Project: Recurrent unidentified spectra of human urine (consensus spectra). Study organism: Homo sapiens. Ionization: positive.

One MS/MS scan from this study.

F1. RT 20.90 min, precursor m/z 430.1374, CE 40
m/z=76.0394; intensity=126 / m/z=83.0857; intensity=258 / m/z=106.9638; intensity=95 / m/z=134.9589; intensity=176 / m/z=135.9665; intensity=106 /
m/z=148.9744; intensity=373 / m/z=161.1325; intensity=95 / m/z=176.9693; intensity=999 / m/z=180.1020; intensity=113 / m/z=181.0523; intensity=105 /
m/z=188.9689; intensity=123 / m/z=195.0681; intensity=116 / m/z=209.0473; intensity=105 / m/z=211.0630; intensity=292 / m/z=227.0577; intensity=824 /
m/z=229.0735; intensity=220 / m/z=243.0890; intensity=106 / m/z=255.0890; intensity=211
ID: Neutral losses: C8H13NO5 to 227.0577. Small ions: 161.1325 C12H17+, 83.0857 C6H11+, 76.0394 C2H6NO2+.
